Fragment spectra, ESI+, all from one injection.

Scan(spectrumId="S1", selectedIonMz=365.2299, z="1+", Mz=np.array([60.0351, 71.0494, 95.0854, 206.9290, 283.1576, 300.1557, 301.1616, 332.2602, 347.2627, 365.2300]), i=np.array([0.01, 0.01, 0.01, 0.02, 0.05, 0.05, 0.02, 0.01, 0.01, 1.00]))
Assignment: Ion formula probably C19H34NaO5+. Another ion of the same compound would help confirm this. RT 330 s.

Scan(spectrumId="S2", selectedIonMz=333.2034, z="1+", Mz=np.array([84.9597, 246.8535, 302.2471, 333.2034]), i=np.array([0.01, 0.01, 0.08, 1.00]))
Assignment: Ion formula C18H30NaO4+; adduct and structure open. Another ion of the same compound would help confirm this. RT 333 s.

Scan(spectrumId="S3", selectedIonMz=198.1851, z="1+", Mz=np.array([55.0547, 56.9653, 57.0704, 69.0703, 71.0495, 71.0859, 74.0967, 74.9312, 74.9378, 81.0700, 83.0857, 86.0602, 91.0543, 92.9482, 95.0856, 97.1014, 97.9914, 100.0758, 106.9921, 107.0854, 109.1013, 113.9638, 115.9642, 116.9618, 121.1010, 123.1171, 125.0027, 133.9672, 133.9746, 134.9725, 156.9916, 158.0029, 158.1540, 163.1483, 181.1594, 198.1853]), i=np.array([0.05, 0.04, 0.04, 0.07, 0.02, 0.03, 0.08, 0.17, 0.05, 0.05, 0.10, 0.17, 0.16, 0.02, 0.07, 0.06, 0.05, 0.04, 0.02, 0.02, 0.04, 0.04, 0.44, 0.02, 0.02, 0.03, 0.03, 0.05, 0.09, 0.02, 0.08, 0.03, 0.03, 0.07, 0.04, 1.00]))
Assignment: Ion formula C12H24NO+; adduct and structure open. This scan alone may not settle the call. (p = 0.97). RT 330 s.

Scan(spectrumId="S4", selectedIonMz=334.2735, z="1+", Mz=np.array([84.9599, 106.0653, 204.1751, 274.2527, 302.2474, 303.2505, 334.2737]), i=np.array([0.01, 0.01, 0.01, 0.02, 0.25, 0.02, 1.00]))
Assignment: Likely formula C21H35NO2 ([M+H]+, ion C21H36NO2+). (p = 0.83). RT 336 s.

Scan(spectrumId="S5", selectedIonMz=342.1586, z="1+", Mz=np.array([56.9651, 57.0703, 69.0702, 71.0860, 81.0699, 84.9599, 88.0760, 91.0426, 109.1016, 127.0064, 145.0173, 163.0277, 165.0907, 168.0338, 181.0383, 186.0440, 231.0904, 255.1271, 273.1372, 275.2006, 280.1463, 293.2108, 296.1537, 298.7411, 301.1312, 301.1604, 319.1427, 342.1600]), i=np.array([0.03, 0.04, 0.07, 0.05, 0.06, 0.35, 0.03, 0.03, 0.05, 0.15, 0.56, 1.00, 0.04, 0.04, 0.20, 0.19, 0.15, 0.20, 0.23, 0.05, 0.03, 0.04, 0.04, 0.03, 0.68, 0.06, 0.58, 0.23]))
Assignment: Likely metal adduct ion. (p = 0.57). RT 332 s.

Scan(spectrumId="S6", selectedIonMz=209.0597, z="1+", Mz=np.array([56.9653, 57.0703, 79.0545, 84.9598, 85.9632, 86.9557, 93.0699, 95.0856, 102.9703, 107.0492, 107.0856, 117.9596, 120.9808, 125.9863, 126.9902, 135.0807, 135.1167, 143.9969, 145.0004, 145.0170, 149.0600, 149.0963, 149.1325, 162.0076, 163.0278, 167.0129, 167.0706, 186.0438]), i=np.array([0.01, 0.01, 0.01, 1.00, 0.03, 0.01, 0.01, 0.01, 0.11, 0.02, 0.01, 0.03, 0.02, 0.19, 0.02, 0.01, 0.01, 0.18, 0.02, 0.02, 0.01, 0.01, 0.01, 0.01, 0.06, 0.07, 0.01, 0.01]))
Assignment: Reads as calcium adduct ion (CaC8H13N2O2+). (p = 0.62). RT 332 s.

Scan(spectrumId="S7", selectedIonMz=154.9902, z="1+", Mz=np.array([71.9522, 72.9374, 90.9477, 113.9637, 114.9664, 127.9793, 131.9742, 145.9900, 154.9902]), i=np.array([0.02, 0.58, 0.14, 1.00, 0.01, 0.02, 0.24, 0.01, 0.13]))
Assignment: Likely inorganic or metal-containing ion. (p = 0.80). RT 335 s.

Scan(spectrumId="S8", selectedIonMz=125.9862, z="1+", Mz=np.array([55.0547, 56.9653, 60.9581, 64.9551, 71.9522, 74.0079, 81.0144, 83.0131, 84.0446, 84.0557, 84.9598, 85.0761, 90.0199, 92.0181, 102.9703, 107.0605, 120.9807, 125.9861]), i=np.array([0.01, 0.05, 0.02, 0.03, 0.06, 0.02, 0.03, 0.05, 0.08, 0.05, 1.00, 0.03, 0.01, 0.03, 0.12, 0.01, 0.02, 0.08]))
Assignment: Reads as calcium adduct ion (CaC3H4NO2+). (p = 0.65). RT 337 s.

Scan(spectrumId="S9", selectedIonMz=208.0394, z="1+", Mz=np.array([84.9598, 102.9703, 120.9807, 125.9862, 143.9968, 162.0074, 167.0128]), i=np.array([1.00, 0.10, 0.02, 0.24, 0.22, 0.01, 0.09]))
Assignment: Reads as calcium adduct ion (CaC7H10N3O2+). (p = 0.80). RT 338 s.

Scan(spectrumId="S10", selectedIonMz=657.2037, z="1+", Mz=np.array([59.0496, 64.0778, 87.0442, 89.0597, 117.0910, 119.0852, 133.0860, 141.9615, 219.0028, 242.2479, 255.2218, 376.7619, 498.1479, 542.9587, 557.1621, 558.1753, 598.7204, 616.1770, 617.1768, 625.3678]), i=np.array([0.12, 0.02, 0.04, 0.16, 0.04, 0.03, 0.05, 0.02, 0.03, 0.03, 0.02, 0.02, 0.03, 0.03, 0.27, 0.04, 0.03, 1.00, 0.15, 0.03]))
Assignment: Fragments with one fitting formula: 133.0860 C6H13O3+, 89.0597 C4H9O2+, 59.0496 C3H7O+. RT 333 s.

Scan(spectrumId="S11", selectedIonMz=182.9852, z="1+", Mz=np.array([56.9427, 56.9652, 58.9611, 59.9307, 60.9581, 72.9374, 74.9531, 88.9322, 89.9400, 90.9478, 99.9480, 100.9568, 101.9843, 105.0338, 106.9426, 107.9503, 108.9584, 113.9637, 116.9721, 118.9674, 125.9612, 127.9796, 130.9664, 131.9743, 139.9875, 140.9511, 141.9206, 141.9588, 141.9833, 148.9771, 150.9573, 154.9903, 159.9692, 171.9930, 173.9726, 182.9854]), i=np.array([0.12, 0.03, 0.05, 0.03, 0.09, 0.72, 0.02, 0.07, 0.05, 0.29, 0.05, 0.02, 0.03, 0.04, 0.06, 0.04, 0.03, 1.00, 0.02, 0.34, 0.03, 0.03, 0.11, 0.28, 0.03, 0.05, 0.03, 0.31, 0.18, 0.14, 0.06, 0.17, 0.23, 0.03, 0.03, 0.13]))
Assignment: Likely inorganic or metal-containing ion. (p = 0.80). RT 336 s.

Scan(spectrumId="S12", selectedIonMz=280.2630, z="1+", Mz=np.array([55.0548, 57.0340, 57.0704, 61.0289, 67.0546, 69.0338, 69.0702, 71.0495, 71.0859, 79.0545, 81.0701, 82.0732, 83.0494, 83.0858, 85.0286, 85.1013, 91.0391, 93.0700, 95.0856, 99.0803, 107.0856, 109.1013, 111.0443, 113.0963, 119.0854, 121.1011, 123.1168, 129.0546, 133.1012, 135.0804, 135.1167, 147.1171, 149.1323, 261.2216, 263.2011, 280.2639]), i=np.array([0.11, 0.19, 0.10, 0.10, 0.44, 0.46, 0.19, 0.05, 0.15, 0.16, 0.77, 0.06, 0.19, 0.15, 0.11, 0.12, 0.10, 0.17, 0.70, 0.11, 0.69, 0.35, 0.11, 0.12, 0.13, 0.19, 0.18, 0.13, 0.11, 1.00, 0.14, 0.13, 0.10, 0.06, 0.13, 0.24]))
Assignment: Ion formula probably C18H34NO+. This scan alone may not settle the call. (p = 0.77). RT 332 s.

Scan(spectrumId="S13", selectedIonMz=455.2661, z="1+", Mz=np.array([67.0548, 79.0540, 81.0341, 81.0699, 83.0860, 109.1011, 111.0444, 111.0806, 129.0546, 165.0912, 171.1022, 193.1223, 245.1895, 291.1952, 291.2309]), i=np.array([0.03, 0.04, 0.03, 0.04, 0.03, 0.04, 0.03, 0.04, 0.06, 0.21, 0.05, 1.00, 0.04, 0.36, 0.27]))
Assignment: Formula candidates: C25H35N4O4+ 0.10. Fragments with one fitting formula: 171.1022 C9H15O3+, 129.0546 C6H9O3+. RT 331 s.

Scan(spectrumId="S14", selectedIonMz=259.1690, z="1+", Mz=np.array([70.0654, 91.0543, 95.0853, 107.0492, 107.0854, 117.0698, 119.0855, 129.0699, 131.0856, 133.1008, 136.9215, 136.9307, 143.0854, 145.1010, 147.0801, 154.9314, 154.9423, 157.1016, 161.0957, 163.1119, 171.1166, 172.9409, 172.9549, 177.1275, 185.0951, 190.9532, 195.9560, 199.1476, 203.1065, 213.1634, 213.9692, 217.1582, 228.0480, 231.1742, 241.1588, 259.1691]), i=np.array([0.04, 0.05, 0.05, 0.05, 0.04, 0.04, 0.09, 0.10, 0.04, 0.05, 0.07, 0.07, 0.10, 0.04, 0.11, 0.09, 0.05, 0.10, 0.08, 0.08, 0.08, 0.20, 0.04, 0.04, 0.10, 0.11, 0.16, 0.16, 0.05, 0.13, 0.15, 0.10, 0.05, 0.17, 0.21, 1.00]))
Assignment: Neutral losses: H2O to 241.1588, CO to 231.1742, CH2O2 to 213.1634, C2H4O2 to 199.1476. Fragments with one fitting formula: 171.1166 C13H15+, 163.1119 C11H15O+, 157.1016 C12H13+, 143.0854 C11H11+, 133.1008 C10H13+, 129.0699 C10H9+, 119.0855 C9H11+, 91.0543 C7H7+. RT 337 s.

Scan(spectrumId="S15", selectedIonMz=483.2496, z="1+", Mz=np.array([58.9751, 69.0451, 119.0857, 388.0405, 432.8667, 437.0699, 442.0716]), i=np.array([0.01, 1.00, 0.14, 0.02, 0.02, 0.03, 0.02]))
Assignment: Formula candidates: C27H35N2O6+ 0.12. Fragments with one fitting formula: 119.0857 C9H11+, 69.0451 C3H5N2+. RT 336 s.

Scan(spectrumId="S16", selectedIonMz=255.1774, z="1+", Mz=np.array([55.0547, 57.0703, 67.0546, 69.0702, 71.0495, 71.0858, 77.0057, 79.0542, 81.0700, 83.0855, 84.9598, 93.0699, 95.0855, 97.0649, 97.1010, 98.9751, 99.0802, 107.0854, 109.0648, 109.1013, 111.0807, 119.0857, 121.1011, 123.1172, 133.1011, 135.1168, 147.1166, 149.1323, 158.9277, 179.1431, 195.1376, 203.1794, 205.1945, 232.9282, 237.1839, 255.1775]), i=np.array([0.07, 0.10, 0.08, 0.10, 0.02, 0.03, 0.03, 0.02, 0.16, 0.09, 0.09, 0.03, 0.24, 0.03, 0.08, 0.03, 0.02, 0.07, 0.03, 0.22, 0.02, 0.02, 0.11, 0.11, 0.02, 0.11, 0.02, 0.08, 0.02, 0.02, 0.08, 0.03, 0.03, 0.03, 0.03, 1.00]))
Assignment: Formula candidates: C15H27OS+ 0.41. Fragments with one fitting formula: 135.1168 C10H15+, 123.1172 C9H15+, 121.1011 C9H13+, 109.1013 C8H13+, 95.0855 C7H11+, 81.0700 C6H9+, 69.0702 C5H9+, 57.0703 C4H9+. RT 329 s.

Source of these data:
Species: Mus musculus
MS platform: Q Exactive
Strain: C57BL/6N
Health: healthy
Extract: methanol-water (4:1)
Method: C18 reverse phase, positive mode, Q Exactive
Treatment: control (no sleep deprivation)
Material: serum
Title: ONR Primary - plasma
Accession: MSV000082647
